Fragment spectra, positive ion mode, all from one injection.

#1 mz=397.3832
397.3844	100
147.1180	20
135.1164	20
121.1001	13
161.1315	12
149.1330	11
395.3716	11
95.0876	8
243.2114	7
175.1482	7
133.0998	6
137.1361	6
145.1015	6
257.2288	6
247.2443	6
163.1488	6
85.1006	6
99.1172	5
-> Ion formula C29H49+; adduct and structure open. Observed at 497 s.

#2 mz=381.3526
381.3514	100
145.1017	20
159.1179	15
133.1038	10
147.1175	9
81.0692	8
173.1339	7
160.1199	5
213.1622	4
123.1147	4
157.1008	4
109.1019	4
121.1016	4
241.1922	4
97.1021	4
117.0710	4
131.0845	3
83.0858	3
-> Tentative composition C28H45+. A better scan would help confirm this. Observed at 484 s.

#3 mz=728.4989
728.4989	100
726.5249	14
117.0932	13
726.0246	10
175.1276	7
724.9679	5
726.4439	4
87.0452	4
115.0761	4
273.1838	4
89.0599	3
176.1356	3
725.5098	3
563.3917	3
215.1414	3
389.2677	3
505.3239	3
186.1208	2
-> Low-mass fragments fit 89.0599 C4H9O2+. Commonly read as 89.0599 (polyethylene glycol unit), though other structures fit. Observed at 490 s.

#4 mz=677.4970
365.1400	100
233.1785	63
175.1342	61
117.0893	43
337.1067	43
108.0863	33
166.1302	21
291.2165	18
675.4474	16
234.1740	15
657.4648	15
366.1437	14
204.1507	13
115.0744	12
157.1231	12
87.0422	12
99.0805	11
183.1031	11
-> Tentative composition C40H69O8+. A better scan would help confirm this. Observed at 480 s.

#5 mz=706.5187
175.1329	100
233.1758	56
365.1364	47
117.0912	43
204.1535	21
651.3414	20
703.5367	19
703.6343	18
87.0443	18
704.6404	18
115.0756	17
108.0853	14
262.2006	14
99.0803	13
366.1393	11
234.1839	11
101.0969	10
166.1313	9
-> Low-mass fragments fit 117.0912 C6H13O2+, 115.0756 C6H11O2+, 87.0443 C4H7O2+. Observed at 492 s.

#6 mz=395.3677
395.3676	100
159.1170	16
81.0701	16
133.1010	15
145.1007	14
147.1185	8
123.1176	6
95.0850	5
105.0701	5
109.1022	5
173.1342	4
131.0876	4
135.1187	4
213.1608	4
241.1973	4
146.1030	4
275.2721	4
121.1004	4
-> Tentative composition C29H47+. Likely class: Steroids and steroid derivatives. Estimated probability 0.88. Observed at 499 s.
Peak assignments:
  81.0701: C6H9+
  95.0850: C7H11+
  105.0701: C8H9+
  121.1004: C9H13+
  123.1176: C9H15+
  133.1010: C10H13+
  145.1007: C11H13+
  159.1170: C12H15+
  275.2721: C20H35+
  395.3676: C29H47+ precursor
Structure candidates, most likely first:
  Ikshusterol, CCC(CCC(C)C1CCC2C3C(O)C=C4CC(O)CCC4(C)C3CCC12C)C(C)C as [M+H-2H2O]+, p=0.19
  Stigmast-4-ene-3,6-diol, CCC(CCC(C)C1CCC2C3CC(O)C4=CC(O)CCC4(C)C3CCC12C)C(C)C as [M+H-2H2O]+, p=0.04
  CCC(CCC(C)C1CCC2C3C=CC4=CC=CCC4(C)C3CCC12C)C(C)C as [M+H]+, p=0.04
  other, p=0.73

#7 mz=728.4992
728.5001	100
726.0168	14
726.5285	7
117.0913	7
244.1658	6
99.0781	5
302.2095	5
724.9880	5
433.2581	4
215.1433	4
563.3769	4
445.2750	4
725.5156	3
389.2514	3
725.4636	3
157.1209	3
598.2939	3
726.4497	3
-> Low-mass fragments fit 117.0913 C6H13O2+. Observed at 495 s.

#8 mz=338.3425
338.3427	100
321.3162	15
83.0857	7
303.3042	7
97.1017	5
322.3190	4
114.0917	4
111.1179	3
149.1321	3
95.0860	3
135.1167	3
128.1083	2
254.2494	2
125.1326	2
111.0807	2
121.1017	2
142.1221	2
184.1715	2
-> A weak lead: FA 22:1 amide, C22H43NO, [M+H]+. Estimated probability 0.51. Observed at 498 s.
Peak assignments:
  83.0857: C6H11+
  95.0860: C7H11+
  97.1017: C7H13+
  111.0807: C7H11O+
  114.0917: C6H12NO+
  121.1017: C9H13+
  125.1326: C9H17+
  135.1167: C10H15+
  142.1221: C8H16NO+
  149.1321: C11H17+
  303.3042: C22H39+ (H2O + NH3 lost)
  321.3162: C22H41O+ (NH3 lost)
  338.3427: C22H44NO+ precursor

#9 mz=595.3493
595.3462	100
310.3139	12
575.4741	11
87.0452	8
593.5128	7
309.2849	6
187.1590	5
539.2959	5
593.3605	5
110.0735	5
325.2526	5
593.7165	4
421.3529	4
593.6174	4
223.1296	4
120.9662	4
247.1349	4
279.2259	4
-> No annotation. Observed at 479 s.

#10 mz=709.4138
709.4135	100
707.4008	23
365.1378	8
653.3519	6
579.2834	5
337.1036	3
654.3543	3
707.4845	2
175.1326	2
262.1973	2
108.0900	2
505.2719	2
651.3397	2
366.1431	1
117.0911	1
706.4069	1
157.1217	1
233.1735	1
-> Mass differences fit C4H8 to 653.3519. Low-mass fragments fit 117.0911 C6H13O2+. Observed at 498 s.

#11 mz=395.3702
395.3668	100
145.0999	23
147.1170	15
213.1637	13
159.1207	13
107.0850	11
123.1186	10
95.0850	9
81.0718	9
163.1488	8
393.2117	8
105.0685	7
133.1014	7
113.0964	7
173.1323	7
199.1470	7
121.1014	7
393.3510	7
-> Low-mass fragments fit 173.1323 C13H17+, 163.1488 C12H19+, 147.1170 C11H15+, 133.1014 C10H13+, 121.1014 C9H13+, 113.0964 C7H13O+, 107.0850 C8H11+, 95.0850 C7H11+. Observed at 484 s.

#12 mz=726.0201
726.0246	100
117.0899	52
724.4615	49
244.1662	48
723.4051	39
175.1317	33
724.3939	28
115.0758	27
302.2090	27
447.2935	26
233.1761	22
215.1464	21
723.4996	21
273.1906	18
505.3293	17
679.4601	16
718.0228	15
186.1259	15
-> Low-mass fragments fit 115.0758 C6H11O2+. Observed at 492 s.

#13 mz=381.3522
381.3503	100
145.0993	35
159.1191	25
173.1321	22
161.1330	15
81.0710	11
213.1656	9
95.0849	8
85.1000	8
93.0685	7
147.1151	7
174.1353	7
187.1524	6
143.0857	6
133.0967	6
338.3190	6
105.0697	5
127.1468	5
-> Tentative composition C28H45+. Observed at 484 s.

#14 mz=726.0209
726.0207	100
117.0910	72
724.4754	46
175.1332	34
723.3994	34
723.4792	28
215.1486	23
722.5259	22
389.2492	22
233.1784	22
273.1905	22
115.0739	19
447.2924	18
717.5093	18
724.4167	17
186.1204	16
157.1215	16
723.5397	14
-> Low-mass fragments fit 117.0910 C6H13O2+. Observed at 492 s.

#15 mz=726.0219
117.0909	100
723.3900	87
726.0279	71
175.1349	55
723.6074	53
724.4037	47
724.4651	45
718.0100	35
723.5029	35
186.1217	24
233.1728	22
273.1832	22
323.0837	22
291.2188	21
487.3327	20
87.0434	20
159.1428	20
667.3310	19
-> Low-mass fragments fit 117.0909 C6H13O2+, 87.0434 C4H7O2+. Observed at 490 s.

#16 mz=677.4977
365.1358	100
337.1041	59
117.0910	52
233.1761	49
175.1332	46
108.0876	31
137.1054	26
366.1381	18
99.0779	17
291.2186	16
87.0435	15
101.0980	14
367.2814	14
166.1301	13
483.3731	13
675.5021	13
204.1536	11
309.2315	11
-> Tentative composition C40H69O8+. A better scan would help confirm this. Observed at 482 s.

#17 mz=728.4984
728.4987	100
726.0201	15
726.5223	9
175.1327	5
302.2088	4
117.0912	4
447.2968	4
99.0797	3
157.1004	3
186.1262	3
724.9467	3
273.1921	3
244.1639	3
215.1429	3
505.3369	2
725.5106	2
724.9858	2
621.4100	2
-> Low-mass fragments fit 157.1004 C12H13+, 117.0912 C6H13O2+. Observed at 492 s.

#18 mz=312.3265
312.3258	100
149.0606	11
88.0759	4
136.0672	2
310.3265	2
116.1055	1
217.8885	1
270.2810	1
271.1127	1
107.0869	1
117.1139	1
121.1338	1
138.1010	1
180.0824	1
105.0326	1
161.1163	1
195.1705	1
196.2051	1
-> Tentative composition C20H42NO+. A better scan would help confirm this. Observed at 496 s.

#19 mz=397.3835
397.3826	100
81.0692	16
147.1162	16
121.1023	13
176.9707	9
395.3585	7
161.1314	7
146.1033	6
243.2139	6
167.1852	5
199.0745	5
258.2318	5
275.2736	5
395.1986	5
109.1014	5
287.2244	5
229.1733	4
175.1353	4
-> Tentative composition C29H49+. Observed at 494 s.

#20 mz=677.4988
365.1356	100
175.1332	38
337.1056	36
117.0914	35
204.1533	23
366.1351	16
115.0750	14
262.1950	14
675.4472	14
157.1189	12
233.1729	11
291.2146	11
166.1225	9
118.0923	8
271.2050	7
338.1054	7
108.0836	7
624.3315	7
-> Tentative composition C40H69O8+. A better scan would help confirm this. Observed at 484 s.

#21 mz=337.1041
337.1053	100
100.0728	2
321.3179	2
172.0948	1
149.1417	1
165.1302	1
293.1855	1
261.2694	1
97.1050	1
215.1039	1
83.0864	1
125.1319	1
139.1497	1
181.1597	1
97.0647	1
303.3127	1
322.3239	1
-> Tentative composition C18H18NaO5+. A better scan would help confirm this. Observed at 497 s.

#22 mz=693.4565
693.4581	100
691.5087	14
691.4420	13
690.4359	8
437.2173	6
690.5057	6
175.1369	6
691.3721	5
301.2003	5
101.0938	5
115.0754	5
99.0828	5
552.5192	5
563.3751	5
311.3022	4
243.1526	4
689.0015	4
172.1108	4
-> Ion formula C37H66NaO10+; adduct and structure open. A better scan would help confirm this. Observed at 486 s.

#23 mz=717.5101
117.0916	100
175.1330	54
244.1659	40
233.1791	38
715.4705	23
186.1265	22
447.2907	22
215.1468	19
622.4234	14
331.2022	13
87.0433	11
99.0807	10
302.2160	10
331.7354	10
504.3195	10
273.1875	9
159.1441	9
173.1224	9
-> Low-mass fragments fit 117.0916 C6H13O2+, 99.0807 C6H11O+, 87.0433 C4H7O2+. Observed at 491 s.

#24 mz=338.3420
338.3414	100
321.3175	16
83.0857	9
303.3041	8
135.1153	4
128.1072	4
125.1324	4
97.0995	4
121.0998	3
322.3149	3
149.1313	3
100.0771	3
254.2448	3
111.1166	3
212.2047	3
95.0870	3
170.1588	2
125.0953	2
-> Ion formula C22H44NO+; adduct and structure open. A better scan would help confirm this. Observed at 497 s.

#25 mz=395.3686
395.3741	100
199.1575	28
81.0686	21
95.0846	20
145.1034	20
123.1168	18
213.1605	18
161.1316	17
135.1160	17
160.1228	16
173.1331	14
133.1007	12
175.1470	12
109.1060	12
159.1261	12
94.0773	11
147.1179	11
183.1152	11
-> Low-mass fragments fit 173.1331 C13H17+, 161.1316 C12H17+, 135.1160 C10H15+, 133.1007 C10H13+, 123.1168 C9H15+, 95.0846 C7H11+. Observed at 485 s.

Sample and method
Source: Homo sapiens
Mass spectrometer: maXis
Preparation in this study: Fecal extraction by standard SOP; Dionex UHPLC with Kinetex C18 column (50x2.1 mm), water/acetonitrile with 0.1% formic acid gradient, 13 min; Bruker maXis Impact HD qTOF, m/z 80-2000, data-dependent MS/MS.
Material: feces
Title: Danone fermentation study
MassIVE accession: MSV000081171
